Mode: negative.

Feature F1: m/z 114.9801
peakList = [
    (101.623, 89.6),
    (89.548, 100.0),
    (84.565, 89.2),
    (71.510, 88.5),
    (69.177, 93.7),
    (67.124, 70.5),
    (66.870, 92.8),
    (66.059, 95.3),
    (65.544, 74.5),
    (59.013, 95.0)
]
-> Best ion formula, uncertain: CH4ClO4-. This ion alone may not settle the call. Some main peaks are unassigned, so the spectrum may be mixed. The spectrum may be mixed. tR 1192 s. Energy setting: 35.

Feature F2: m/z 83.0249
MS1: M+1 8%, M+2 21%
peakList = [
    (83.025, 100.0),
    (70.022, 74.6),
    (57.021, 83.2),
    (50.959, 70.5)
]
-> Best ion formula, uncertain: C3H3N2O-. A better scan would help confirm this. tR 1189 s. Energy setting: 35.

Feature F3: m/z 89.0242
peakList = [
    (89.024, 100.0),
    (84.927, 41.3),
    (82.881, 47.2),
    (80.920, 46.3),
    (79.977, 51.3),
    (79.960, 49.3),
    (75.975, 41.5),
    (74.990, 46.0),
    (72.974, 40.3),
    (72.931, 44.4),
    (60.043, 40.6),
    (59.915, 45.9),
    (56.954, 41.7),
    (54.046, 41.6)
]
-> Composition C3H5O3-; not identified further. May be an in-source fragment. Some main peaks are unassigned, so the spectrum may be mixed. tR 1192 s. Energy setting: 35.

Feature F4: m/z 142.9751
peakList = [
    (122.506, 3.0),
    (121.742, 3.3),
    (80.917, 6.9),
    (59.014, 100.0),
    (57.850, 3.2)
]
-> Best ion formula, uncertain: C2H4ClO5-. This ion alone may not settle the call. The spectrum may be mixed. tR 1184 s. Energy setting: 35.

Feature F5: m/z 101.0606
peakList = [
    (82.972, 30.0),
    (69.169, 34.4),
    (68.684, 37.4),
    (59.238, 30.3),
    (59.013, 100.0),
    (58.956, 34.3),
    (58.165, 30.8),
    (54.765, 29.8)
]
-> Precursor loses C3H6 to 59.013. C5H9O2-; most likely C5H10O2 as [M-H]-. No structure assigned. Some main peaks are unassigned, so the spectrum may be mixed. The spectrum may be mixed. tR 1193 s. Energy setting: 35.

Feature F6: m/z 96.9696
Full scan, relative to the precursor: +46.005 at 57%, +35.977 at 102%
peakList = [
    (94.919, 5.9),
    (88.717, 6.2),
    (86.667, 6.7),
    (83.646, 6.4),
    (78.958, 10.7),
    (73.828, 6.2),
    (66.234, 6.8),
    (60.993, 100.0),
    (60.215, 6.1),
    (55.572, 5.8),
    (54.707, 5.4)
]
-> Precursor loses H2O to 78.958, HCl to 60.993. Best ion formula, uncertain: CH2ClO3-. A better scan would help confirm this. tR 1186 s. Energy setting: 35.
Ranked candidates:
  0.21 chloromethanetriol, OC(O)(O)Cl as [M-H]-
  0.12 Carbonic acid, O=C(O)O as [M+Cl]-
  0.67 none of these

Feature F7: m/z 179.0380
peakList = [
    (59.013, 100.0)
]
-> C6H11O4S-; most likely C6H12O4S as [M-H]-. No structure assigned. tR 1188 s. Energy setting: 35.

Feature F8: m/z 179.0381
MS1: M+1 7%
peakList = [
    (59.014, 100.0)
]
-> C6H11O4S-; most likely C6H12O4S as [M-H]-. No structure assigned. tR 1193 s. Energy setting: 35.

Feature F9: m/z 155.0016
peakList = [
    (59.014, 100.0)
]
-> Best ion formula, uncertain: C3H7O5S-. The call may need more than this one scan. tR 1197 s. Energy setting: 35.
Ranked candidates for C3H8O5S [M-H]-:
  0.45 LLQ, O=S(=O)(O)CC(O)CO
  0.03 2,2-dihydroxypropane-1-sulfonic acid, CC(O)(O)CS(=O)(=O)O
  0.52 none of these

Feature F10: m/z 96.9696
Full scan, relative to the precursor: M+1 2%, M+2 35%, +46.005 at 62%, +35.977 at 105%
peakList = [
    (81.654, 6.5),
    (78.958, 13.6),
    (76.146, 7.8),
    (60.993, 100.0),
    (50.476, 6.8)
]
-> Precursor loses H2O to 78.958, HCl to 60.993. Best ion formula, uncertain: CH2ClO3-. A better scan would help confirm this. tR 1191 s. Energy setting: 35.
Ranked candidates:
  0.21 chloromethanetriol, OC(O)(O)Cl as [M-H]-
  0.12 Carbonic acid, O=C(O)O as [M+Cl]-
  0.67 none of these

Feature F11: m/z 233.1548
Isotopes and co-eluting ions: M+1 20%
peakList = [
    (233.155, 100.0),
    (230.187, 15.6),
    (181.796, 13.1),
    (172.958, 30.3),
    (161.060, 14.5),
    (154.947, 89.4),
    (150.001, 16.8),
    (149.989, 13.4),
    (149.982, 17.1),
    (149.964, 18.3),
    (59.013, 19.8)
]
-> Best ion formula, uncertain: C15H21O2-. A better scan would help confirm this. Some main peaks are unassigned, so the spectrum may be mixed. tR 1187 s. Energy setting: 35.

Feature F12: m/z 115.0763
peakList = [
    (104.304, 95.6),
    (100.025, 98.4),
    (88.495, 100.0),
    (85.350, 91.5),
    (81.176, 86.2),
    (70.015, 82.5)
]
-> Best ion formula, uncertain: C6H11O2-. A better scan would help confirm this. Some main peaks are unassigned, so the spectrum may be mixed. The spectrum may be mixed. tR 1193 s. Energy setting: 35.

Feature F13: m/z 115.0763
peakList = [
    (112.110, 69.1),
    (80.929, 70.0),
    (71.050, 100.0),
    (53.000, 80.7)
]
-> C6H11O2-; most likely C6H12O2 as [M-H]-. No structure assigned. Some main peaks are unassigned, so the spectrum may be mixed. The spectrum may be mixed. tR 1188 s. Energy setting: 35.

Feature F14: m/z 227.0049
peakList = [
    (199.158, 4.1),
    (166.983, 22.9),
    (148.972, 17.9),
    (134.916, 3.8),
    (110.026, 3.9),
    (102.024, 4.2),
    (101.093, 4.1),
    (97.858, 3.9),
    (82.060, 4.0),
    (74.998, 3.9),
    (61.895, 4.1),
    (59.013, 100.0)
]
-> No confident formula. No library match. The spectrum may be mixed. tR 1197 s. Energy setting: 35.

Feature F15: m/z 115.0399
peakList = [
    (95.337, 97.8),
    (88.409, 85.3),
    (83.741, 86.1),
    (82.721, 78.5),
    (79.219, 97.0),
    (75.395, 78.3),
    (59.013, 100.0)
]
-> Best ion formula, uncertain: C5H7O3-. A better scan would help confirm this. Some main peaks are unassigned, so the spectrum may be mixed. The spectrum may be mixed. tR 1196 s. Energy setting: 35.

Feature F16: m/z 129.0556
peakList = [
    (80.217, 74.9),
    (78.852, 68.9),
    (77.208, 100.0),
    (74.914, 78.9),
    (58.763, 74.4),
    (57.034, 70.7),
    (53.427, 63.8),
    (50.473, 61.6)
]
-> Best ion formula, uncertain: C6H9O3-. A better scan would help confirm this. Some main peaks are unassigned, so the spectrum may be mixed. The spectrum may be mixed. tR 1194 s. Energy setting: 35.

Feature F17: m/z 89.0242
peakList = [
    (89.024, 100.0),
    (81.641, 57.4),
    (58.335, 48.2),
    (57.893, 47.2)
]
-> Best ion formula, uncertain: C3H5O3-. May be an in-source fragment. Some main peaks are unassigned, so the spectrum may be mixed. tR 1187 s. Energy setting: 35.

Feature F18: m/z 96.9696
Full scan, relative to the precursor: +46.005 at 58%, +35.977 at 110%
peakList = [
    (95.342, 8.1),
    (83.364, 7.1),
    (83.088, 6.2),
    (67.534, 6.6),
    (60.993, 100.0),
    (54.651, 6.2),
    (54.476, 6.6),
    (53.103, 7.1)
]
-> Precursor loses HCl to 60.993. CH2ClO3-; most likely CH3ClO3 as [M-H]-. No structure assigned. A better scan would help confirm this. tR 1197 s. Energy setting: 35.
Ranked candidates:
  0.29 chloromethanetriol, OC(O)(O)Cl as [M-H]-
  0.10 Carbonic acid, O=C(O)O as [M+Cl]-
  0.61 none of these

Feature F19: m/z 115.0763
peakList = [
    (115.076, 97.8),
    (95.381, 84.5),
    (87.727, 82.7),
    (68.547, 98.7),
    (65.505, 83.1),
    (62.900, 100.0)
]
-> Composition C6H11O2-; not identified further. A better scan would help confirm this. Some main peaks are unassigned, so the spectrum may be mixed. The spectrum may be mixed. tR 1198 s. Energy setting: 35.

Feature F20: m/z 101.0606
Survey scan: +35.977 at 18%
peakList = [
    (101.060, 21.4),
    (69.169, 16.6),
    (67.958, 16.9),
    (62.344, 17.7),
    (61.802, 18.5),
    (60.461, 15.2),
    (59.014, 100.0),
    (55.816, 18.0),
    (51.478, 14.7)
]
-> Precursor loses C3H6 to 59.014. Composition C5H9O2-; not identified further. A better scan would help confirm this. tR 1199 s. Energy setting: 35.

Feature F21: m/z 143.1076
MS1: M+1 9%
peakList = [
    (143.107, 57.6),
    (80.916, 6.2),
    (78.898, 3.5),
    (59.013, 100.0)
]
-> C8H15O2-; most likely C8H16O2 as [M-H]-. No structure assigned. tR 1187 s. Energy setting: 35.
Ranked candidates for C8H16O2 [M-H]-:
  0.25 Hexyl acetate, CCCCCCOC(C)=O
  0.75 none of these

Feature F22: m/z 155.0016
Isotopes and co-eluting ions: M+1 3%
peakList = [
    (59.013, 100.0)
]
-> Best ion formula, uncertain: C3H7O5S-. The call may need more than this one scan. tR 1186 s. Energy setting: 35.
Ranked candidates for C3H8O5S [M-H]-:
  0.45 LLQ, O=S(=O)(O)CC(O)CO
  0.03 2,2-dihydroxypropane-1-sulfonic acid, CC(O)(O)CS(=O)(=O)O
  0.52 none of these

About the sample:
Organism: Vibrio cholerae
MS platform: Thermo Fusion Orbitrap
Study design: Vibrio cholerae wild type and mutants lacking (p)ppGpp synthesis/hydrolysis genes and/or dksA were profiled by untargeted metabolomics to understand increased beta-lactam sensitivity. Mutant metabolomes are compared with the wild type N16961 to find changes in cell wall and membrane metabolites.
Material: bacterial cells
Method: hilic neg
Strain: N16961 background
Sample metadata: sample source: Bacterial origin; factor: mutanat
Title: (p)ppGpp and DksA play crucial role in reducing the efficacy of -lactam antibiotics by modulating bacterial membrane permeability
